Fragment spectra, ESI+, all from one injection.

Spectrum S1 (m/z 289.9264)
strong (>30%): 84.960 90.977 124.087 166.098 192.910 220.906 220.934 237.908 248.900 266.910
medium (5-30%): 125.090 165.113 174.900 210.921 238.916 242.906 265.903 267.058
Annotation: Likely inorganic or metal-containing ion. Elutes at 617 s.

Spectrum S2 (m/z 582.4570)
strong (>30%): 89.060 [C4H9O2+] 282.278 [C18H36NO+]
medium (5-30%): 85.101 [C6H13+] 87.044 [C4H7O2+] 133.086 [C6H13O3+] 177.111 [C8H17O4+] 281.295 283.282 299.305 300.306 537.534 538.540
weak (<5%): 102.068 205.107 327.202 447.340 582.456 [precursor]
Annotation: Best ion formula, uncertain: C30H64NO9+. Elutes at 584 s.

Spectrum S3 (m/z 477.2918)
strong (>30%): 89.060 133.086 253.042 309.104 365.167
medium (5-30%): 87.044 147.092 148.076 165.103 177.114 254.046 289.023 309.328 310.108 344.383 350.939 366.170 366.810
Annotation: Best ion formula, uncertain: C20H45O12+. Another ion of the same compound would help confirm this. Elutes at 583 s.

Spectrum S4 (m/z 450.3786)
strong (>30%): 89.060 133.086 195.123 [C8H19O5+]
medium (5-30%): 80.948 85.101 [C6H13+] 90.977 151.096 [C6H15O4+] 177.112 184.888 223.116 [C9H19O6+] 405.357 [C23H49O5+ (CH3NO lost)]
weak (<5%): 107.070 [C4H11O3+] 158.963 162.997 178.017 183.939 253.009 266.825
Annotation: Best ion formula, uncertain: C24H52NO6+. Elutes at 587 s.

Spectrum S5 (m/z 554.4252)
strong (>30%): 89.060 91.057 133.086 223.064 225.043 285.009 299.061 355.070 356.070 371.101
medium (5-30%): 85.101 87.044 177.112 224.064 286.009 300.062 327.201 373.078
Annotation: Likely siloxane background ion. Elutes at 571 s.

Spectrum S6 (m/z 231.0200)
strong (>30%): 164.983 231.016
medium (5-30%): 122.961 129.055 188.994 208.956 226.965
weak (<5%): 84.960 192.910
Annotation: Likely inorganic or metal-containing ion. Elutes at 645 s.

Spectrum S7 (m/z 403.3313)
strong (>30%): 148.076 [C9H10NO+] 165.102 [C9H13N2O+]
medium (5-30%): 87.044 [C4H7O2+] 89.060 105.033 [C7H5O+] 127.112 [C8H15O+] 129.018 147.092 [C9H11N2+] 149.079 184.889 281.295 [C18H37N2+] 282.275 403.329 [precursor]
weak (<5%): 80.948 90.977 109.101 111.044 129.055
Annotation: Likely formula C25H42N2O2 ([M+H]+, ion C25H43N2O2+). Elutes at 570 s.

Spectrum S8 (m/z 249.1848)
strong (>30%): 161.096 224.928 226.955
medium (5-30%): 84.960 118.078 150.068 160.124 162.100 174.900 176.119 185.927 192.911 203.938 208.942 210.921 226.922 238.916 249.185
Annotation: Likely formula C16H24O2 ([M+H]+, ion C16H25O2+). Much of the strong signal is not assigned to this ion. Elutes at 670 s.

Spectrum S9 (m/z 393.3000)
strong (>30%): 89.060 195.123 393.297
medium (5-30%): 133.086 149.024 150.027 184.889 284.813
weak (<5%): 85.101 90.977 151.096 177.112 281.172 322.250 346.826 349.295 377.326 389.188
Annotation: Best ion formula, uncertain: C22H42NaO4+. Another ion of the same compound would help confirm this. Elutes at 569 s.

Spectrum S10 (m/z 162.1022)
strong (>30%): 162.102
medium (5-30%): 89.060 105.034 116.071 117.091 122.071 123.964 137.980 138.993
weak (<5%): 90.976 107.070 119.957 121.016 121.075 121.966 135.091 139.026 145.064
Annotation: Best ion formula, uncertain: C9H12N3+. The call may need more than this one scan. Elutes at 592 s.

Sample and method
Mass spectrometer: Q Exactive
Run type: blank
Dataset: ONR RatStudy
